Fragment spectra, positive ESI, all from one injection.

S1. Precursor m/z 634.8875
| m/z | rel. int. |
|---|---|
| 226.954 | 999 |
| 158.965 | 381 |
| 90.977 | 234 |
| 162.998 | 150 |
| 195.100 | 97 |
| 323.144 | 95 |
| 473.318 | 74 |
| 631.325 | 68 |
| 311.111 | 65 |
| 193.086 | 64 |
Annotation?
Reads as inorganic or metal-containing ion. Retention 12.4 min.

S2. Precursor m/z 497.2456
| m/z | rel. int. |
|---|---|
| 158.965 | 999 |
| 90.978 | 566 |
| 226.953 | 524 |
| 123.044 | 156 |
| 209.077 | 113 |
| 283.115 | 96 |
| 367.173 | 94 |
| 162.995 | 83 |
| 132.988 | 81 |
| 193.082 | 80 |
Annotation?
Likely magnesium adduct ion: MgC18H39N3O11+. Retention 12.3 min.

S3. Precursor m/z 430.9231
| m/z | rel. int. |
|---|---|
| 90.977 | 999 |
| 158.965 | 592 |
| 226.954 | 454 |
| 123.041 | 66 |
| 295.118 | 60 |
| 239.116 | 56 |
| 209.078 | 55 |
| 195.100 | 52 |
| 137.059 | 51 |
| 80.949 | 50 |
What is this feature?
Reads as inorganic or metal-containing ion. Retention 12.1 min.

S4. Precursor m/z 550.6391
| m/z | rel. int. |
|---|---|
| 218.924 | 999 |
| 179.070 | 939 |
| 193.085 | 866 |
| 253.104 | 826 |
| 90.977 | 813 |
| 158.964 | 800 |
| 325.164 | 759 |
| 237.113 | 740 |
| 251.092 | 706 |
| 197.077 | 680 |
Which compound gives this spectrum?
Reads as inorganic or metal-containing ion. A better scan would help confirm this. Retention 12.4 min.

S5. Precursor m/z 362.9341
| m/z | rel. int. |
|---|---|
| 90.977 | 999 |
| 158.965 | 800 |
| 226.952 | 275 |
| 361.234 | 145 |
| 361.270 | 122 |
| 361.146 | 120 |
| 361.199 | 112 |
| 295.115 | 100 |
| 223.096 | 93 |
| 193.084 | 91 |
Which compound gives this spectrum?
Reads as inorganic or metal-containing ion. Retention 12.3 min.

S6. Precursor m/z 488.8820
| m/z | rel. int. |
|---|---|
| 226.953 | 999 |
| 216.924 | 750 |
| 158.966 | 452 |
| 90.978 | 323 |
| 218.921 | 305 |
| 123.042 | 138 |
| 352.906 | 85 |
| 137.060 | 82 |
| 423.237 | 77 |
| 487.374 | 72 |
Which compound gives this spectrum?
Reads as inorganic or metal-containing ion. A better scan would help confirm this. Retention 12.3 min.

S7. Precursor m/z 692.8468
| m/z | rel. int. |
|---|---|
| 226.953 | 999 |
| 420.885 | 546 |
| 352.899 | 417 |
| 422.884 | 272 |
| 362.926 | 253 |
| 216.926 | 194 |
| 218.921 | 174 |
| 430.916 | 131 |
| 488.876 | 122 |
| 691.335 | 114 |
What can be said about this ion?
Reads as inorganic or metal-containing ion. Retention 12.1 min.

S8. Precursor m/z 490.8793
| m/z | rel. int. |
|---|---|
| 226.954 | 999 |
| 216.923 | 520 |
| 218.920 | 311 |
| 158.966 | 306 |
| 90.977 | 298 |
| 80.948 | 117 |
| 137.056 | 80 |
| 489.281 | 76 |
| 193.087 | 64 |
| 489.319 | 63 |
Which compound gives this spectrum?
Reads as inorganic or metal-containing ion. Retention 12.6 min.

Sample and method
Sample origin: Homo sapiens
Mass spectrometer: maXis
Study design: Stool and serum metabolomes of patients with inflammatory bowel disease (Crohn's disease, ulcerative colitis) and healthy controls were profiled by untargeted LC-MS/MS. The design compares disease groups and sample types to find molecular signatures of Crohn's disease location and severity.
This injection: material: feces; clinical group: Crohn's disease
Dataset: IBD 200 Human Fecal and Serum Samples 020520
Tags: human, fecal, IBD
Repository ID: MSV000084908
